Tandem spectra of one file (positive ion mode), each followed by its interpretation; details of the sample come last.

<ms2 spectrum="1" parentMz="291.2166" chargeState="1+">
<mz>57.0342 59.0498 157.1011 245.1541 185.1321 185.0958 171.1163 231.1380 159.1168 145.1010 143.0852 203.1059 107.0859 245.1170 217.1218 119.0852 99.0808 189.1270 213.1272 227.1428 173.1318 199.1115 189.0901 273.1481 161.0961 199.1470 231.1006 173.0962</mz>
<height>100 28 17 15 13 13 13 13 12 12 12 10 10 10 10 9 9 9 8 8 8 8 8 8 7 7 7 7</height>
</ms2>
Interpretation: Ion formula probably C15H31O5+. The call may need more than this one scan. Observed at 6.5 min.
Assigned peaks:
  57.0342 C3H5O+
  59.0498 C3H7O+
  99.0808 C6H11O+
  107.0859 C8H11+
  119.0852 C9H11+
  143.0852 C11H11+
  145.1010 C11H13+
  157.1011 C12H13+
  159.1168 C12H15+
Candidates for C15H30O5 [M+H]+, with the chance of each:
  0.15 C=CCOCC(C)OCC(C)OCC(C)OCC(C)O
  0.05 2-[2-[2-(2-prop-2-enoxypropoxy)propoxy]propoxy]propan-1-ol, C=CCOC(C)COC(C)COC(C)COC(C)CO
  0.80 not listed

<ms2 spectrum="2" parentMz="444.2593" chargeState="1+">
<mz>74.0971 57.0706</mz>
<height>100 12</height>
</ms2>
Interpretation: Ion formula probably C22H38NO8+. This ion alone may not settle the call. Observed at 6.6 min.
Assigned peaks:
  57.0706 C4H9+
  74.0971 C4H12N+

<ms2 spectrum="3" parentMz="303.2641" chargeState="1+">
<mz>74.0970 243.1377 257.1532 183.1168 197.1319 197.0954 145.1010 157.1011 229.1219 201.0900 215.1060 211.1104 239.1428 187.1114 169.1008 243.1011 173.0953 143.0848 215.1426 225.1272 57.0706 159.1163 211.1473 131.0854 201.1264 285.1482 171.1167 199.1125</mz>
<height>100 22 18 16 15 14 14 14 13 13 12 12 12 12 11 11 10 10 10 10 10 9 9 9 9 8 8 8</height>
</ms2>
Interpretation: Fragments with one fitting formula: 74.0970 C4H12N+. Observed at 6.8 min.

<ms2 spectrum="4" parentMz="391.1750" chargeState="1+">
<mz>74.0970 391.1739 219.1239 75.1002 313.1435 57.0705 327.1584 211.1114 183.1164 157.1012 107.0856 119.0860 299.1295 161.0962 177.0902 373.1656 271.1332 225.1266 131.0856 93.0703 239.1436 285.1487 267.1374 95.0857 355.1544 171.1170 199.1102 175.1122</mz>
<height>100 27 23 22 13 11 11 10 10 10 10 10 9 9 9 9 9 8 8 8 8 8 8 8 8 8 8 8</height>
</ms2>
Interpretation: C21H27O7+; most likely C21H26O7 as [M+H]+. No structure assigned. Much of the strong signal is not assigned to this ion. Observed at 7.0 min.

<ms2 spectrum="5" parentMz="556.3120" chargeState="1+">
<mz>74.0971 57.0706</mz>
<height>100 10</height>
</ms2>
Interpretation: Fragments with one fitting formula: 74.0971 C4H12N+. Formula candidates: C28H46NO10+ (score 0.46, explains 61%). Observed at 7.2 min.

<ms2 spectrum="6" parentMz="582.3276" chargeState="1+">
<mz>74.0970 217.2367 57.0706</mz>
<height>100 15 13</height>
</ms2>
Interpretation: Ion formula probably C30H48NO10+. Observed at 7.4 min.
Assigned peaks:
  57.0706 C4H9+
  74.0970 C4H12N+

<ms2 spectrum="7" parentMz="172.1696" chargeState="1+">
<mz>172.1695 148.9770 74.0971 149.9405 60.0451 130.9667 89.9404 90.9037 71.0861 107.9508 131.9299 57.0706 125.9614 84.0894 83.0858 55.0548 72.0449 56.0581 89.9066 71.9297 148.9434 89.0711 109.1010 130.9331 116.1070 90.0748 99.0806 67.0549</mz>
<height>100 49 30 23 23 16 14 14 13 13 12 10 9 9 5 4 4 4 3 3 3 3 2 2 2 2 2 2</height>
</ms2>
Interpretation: Ion formula probably C10H22NO+. Observed at 7.4 min.

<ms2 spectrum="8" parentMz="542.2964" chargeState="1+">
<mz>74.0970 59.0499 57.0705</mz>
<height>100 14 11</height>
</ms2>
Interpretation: Formula candidates: C27H44NO10+ (score 0.57, explains 53%). Assuming C27H44NO10+: fragments: 59.0499 C3H7O+, 57.0705 C4H9+. Observed at 7.5 min.

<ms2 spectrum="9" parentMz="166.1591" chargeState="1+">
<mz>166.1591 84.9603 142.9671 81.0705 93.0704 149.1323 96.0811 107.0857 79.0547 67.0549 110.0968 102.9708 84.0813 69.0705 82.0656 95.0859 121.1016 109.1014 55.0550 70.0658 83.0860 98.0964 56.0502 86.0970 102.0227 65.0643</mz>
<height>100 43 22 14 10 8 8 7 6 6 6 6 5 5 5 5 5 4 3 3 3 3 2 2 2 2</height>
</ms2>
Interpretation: Ion formula probably C11H20N+. May be an in-source fragment. Observed at 7.6 min.
Assigned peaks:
  55.0550 C4H7+
  56.0502 C3H6N+
  67.0549 C5H7+ (C6H13N lost)
  69.0705 C5H9+ (C6H11N lost)
  70.0658 C4H8N+ (C7H12 lost)
  79.0547 C6H7+ (C5H13N lost)
  81.0705 C6H9+ (C5H11N lost)
  82.0656 C5H8N+ (C6H12 lost)
  83.0860 C6H11+ (C5H9N lost)
  84.0813 C5H10N+ (C6H10 lost)
  86.0970 C5H12N+ (C6H8 lost)
  93.0704 C7H9+ (C4H11N lost)
  95.0859 C7H11+ (C4H9N lost)
  96.0811 C6H10N+ (C5H10 lost)
  98.0964 C6H12N+ (C5H8 lost)
  107.0857 C8H11+ (C3H9N lost)
  109.1014 C8H13+ (C3H7N lost)
  110.0968 C7H12N+ (C4H8 lost)
  121.1016 C9H13+ (C2H7N lost)
  149.1323 C11H17+ (NH3 lost)
  166.1591 precursor

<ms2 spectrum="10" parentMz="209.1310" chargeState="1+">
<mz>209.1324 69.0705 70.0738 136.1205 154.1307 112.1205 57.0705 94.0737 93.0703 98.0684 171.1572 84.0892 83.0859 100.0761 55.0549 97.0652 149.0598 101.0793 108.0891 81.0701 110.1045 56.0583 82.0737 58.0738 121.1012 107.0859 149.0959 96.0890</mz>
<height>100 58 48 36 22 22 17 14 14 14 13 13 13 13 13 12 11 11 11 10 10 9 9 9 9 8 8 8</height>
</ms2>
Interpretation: Fragments with one fitting formula: 121.1012 C9H13+, 107.0859 C8H11+, 93.0703 C7H9+, 83.0859 C6H11+, 81.0701 C6H9+, 69.0705 C5H9+, 57.0705 C4H9+, 55.0549 C4H7+. Observed at 7.9 min.

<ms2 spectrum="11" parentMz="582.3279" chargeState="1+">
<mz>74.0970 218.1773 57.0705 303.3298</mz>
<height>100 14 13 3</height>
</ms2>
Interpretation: Fragments with one fitting formula: 74.0970 C4H12N+, 57.0705 C4H9+. Formula candidates: C30H48NO10+ (score 0.45, explains 58%). Observed at 8.0 min.

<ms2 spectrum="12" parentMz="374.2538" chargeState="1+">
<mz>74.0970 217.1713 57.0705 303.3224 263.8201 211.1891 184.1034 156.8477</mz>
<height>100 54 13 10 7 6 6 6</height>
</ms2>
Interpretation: Ion formula probably C19H36NO6+. This scan alone may not settle the call. Observed at 8.2 min.
Assigned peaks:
  57.0705 C4H9+
  74.0970 C4H12N+

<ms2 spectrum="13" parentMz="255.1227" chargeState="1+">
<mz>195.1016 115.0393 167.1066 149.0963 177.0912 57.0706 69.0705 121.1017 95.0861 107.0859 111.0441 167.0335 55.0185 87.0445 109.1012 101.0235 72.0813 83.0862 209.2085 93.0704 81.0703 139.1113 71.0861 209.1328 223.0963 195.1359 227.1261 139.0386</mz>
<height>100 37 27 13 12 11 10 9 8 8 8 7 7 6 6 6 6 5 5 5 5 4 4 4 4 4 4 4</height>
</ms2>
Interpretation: C13H19O5+; most likely C13H18O5 as [M+H]+. No structure assigned. Observed at 8.2 min.
Assigned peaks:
  55.0185 C3H3O+
  57.0706 C4H9+
  69.0705 C5H9+
  71.0861 C5H11+
  81.0703 C6H9+
  83.0862 C6H11+
  87.0445 C4H7O2+
  93.0704 C7H9+
  95.0861 C7H11+
  101.0235 C4H5O3+
  107.0859 C8H11+
  109.1012 C8H13+
  111.0441 C6H7O2+
  115.0393 C5H7O3+
  121.1017 C9H13+
  139.1113 C9H15O+
  149.0963 C10H13O+
  167.0335 C8H7O4+ (C5H12O lost)
  167.1066 C10H15O2+ (C3H4O3 lost)
  177.0912 C11H13O2+ (C2H6O3 lost)
  195.1016 C11H15O3+ (C2H4O2 lost)

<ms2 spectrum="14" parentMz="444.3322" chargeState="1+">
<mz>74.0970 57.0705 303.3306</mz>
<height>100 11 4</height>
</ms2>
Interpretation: Formula candidates: C24H46NO6+ (score 0.57, explains 67%). Assuming C24H46NO6+: peaks explained: 74.0970 C4H12N+, 57.0705 C4H9+. Observed at 8.2 min.

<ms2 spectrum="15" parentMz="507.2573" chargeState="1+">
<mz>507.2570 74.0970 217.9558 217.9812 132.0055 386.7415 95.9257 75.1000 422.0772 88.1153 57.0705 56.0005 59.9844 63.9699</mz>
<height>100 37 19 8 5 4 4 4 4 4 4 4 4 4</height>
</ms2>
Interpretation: Fragments with one fitting formula: 74.0970 C4H12N+, 57.0705 C4H9+. Observed at 8.7 min.

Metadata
Source given for the study: environmental samples
MS platform: Q Exactive
Preparation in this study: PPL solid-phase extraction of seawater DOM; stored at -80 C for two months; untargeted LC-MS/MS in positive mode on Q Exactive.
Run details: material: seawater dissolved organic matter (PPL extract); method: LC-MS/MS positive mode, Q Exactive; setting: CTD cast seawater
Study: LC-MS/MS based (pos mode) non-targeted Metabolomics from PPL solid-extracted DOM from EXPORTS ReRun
